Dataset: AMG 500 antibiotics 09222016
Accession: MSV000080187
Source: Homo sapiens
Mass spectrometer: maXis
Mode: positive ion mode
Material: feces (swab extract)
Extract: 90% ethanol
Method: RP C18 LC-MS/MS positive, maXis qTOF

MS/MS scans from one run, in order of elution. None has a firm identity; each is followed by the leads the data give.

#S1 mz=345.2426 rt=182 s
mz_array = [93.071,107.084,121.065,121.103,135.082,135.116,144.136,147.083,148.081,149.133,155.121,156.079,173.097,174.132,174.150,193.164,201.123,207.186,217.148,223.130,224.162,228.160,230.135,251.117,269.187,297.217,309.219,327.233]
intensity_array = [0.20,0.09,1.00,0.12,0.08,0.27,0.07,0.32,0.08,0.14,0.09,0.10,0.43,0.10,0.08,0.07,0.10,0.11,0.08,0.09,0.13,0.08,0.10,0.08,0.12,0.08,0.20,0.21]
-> Ion C22H33O3+, likely [M+H]+ of C22H32O3; structure open.

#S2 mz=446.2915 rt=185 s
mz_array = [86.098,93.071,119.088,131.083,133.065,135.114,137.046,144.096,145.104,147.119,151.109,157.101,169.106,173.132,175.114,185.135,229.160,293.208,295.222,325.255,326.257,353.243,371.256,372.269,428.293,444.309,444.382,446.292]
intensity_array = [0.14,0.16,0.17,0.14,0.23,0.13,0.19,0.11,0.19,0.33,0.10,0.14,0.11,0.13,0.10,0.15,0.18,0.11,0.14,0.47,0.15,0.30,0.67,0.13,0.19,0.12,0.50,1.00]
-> Ion formula probably C26H40NO5+.

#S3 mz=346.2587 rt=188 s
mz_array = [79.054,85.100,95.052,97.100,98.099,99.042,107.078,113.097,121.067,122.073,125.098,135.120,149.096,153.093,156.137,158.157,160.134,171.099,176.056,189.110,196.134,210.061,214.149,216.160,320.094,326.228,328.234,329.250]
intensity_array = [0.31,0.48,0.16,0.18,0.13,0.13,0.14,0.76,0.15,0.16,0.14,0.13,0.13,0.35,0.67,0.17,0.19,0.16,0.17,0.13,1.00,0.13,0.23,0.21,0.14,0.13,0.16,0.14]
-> Ion formula probably C18H36NO5+. This spectrum alone may not be enough to confirm it. Much of the strong signal is not assigned to this ion.

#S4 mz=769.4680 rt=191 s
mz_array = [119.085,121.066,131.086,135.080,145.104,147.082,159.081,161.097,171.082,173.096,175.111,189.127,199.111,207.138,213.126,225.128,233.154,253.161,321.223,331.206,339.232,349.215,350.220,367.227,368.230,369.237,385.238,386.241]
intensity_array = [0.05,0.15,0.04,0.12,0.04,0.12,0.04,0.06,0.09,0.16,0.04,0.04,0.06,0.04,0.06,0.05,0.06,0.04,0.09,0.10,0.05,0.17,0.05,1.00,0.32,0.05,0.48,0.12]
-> Ion formula probably C48H65O8+.
Peaks:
385.238 C24H33O4+
367.227 C24H31O3+
349.215 C24H29O2+
339.232 C23H31O2+
331.206 C24H27O+
321.223 C23H29O+
233.154 C15H21O2+
225.128 C16H17O+
207.138 C13H19O2+
199.111 C14H15O+
173.096 C12H13O+
171.082 C12H11O+
161.097 C11H13O+
159.081 C11H11O+
147.082 C10H11O+
135.080 C9H11O+
121.066 C8H9O+
119.085 C9H11+

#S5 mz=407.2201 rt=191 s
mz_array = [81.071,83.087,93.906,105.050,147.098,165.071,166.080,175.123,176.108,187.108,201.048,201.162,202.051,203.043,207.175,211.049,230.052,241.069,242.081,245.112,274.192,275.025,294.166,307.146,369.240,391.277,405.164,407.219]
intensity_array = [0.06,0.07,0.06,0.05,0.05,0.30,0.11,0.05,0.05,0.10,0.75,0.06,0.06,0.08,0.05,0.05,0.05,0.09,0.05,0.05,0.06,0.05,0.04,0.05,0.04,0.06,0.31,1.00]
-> Ion formula probably C24H32NaO4+.

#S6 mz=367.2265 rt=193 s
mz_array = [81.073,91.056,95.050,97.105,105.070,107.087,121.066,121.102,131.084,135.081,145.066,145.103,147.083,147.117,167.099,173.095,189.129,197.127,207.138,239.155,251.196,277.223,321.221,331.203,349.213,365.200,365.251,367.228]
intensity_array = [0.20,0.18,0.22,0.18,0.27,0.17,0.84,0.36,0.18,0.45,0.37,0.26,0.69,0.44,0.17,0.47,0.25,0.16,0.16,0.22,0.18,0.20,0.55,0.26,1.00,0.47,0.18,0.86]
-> Ion formula probably C24H31O3+. May be an in-source fragment.

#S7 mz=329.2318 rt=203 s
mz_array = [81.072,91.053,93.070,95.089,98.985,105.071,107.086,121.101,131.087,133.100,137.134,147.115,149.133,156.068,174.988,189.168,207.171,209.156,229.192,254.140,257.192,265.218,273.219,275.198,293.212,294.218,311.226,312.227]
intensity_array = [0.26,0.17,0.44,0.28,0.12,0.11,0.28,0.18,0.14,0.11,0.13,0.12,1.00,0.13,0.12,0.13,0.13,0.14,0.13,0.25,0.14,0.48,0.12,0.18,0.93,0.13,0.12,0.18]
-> The ion is C18H33O5+.

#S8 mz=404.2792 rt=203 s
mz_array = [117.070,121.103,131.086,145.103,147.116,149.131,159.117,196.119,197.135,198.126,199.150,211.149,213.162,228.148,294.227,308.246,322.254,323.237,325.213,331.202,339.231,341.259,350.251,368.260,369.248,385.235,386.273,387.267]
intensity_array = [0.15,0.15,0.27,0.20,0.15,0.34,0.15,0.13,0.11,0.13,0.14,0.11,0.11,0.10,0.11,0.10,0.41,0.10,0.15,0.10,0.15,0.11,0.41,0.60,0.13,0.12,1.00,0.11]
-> Ion C24H38NO4+, likely [M+H]+ of C24H37NO4; structure open.

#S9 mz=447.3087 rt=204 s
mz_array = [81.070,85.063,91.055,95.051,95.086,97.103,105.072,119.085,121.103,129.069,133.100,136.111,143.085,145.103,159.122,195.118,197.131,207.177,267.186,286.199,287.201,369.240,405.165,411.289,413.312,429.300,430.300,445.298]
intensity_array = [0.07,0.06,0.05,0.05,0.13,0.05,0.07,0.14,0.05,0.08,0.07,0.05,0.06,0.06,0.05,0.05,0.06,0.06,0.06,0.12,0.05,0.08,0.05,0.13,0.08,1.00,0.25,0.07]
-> The ion is C27H43O5+. This scan alone may not settle the call.
Peaks:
429.300 C27H41O4+ loss of H2O
411.289 C27H39O3+ loss of 2 H2O
195.118 C15H15+
129.069 C10H9+
119.085 C9H11+
95.086 C7H11+
91.055 C7H7+
81.070 C6H9+
Candidates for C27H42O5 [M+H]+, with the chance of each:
CC1CCC2(OC1)OC1CC3C4CCC5CC(O)CCC5(C)C4C(=O)C(O)C3(C)C1C2C (0.25)
CC1CCC2(OC1)OC1CC3C4CC(=O)C5(O)CC(O)CCC5(C)C4CCC3(C)C1C2C (0.10)
CC(CCC(=O)O)C1CCC2(C)C3C(=O)CC4C(C)(C)C(O)CCC4(C)C3C(=O)CC12C (0.05)
Leontogenin, CC1CCC2(OC1)OC1CC3C4C(CCC3(C)C1C2C)C1(C)CCC(O)CC1(O)C4C=O (0.04)
something else (0.56)

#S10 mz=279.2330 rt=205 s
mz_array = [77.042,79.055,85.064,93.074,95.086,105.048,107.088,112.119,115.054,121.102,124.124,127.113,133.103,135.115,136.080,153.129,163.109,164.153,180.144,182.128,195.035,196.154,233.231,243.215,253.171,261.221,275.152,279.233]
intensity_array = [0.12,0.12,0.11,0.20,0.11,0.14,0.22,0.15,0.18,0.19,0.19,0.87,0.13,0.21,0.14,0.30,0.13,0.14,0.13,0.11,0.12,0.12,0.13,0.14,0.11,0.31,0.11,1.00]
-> Ion formula probably C18H31O2+. Much of the strong signal is not assigned to this ion.

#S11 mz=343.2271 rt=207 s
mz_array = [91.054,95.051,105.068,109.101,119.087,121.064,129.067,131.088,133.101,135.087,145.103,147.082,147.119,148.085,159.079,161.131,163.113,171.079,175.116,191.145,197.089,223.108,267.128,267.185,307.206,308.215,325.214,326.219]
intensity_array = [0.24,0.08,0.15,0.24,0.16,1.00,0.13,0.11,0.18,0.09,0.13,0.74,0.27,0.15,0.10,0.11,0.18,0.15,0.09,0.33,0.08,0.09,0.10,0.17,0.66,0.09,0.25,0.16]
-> Ion C22H31O3+, likely [M+H]+ of C22H30O3; structure open.
Peaks:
307.206 C22H27O+ loss of 2 H2O
163.113 C11H15O+
147.082 C10H11O+
133.101 C10H13+
121.064 C8H9O+
109.101 C8H13+
91.054 C7H7+
Candidates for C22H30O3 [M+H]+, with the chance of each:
3-oxo-23,24-bisnorchola-1,4-dien-22-oate, CC(C(=O)O)C1CCC2C3CCC4=CC(=O)C=CC4(C)C3CCC12C (0.10)
CC(C=O)C1CCC2C3C(O)CC4=CC(=O)C=CC4(C)C3CCC12C (0.09)
CC(C=O)C1CCC2C3CCC4=CC(=O)C=CC4(C)C3CC(O)C12C (0.05)
boldenone propionate, CCC(=O)OC1CCC2C3CCC4=CC(=O)C=CC4(C)C3CCC12C (0.05)
something else (0.71)

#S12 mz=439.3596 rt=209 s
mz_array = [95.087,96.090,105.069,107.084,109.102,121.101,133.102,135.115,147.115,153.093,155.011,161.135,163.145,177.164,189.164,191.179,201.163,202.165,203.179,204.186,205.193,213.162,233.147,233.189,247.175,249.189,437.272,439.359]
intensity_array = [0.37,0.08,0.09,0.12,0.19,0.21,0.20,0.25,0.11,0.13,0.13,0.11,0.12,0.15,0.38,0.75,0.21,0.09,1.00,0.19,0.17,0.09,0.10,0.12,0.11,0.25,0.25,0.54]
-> Ion formula probably C30H47O2+. Class: Prenol lipids.
Peaks:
439.359 C30H47O2+ precursor
233.189 C16H25O+
203.179 C15H23+
201.163 C15H21+
191.179 C14H23+
189.164 C14H21+
177.164 C13H21+
133.102 C10H13+
121.101 C9H13+
109.102 C8H13+
105.069 C8H9+

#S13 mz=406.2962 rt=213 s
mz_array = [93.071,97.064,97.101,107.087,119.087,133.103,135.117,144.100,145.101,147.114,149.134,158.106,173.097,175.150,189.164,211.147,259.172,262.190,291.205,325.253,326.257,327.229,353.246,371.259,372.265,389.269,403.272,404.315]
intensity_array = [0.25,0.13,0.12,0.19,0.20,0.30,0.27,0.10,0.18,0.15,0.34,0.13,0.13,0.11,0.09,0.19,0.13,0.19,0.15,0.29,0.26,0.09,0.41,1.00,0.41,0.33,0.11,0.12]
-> Ion C24H40NO4+, likely [M+NH4]+ of C24H36O4; structure open.
Peaks:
389.269 C24H37O4+ loss of NH3
372.265 C24H36O3+•
371.259 C24H35O3+ loss of H2O + NH3
353.246 C24H33O2+ loss of 2 H2O + NH3
325.253 C23H33O+ loss of CH7NO3
189.164 C14H21+
173.097 C12H13O+
149.134 C11H17+
145.101 C11H13+
135.117 C10H15+
97.101 C7H13+
97.064 C6H9O+
Candidates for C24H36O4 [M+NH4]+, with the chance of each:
3,12-Diketocholanic acid, CC(CCC(=O)O)C1CCC2C3CCC4CC(=O)CCC4(C)C3CC(=O)C12C (0.25)
C=C1C(=O)OCC1C1CCC2(O)C3CCC4CC(O)CCC4(C)C3CCC12C (0.12)
3,7-Diketocholanic acid, CC(CCC(=O)O)C1CCC2C3C(=O)CC4CC(=O)CCC4(C)C3CCC12C (0.07)
3,6-Diketocholanic acid, CC(CCC(=O)O)C1CCC2C3CC(=O)C4CC(=O)CCC4(C)C3CCC12C (0.05)
something else (0.51)

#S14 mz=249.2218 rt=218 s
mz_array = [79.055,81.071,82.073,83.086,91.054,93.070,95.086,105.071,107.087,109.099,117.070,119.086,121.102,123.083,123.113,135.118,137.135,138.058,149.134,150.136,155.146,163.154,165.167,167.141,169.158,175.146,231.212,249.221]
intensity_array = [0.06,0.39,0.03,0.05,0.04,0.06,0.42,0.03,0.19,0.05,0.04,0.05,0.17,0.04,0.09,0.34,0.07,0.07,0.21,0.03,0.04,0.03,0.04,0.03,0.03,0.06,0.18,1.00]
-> The ion is C17H29O+. This ion alone may not settle the call.

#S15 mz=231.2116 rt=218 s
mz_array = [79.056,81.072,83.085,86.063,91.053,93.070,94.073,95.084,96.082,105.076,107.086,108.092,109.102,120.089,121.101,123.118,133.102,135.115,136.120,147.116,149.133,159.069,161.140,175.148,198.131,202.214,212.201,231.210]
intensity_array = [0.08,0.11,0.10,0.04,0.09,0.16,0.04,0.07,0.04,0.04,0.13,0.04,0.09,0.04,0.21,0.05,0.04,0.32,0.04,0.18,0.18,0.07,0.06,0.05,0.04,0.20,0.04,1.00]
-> Ion formula probably C17H27+. This ion alone may not settle the call.
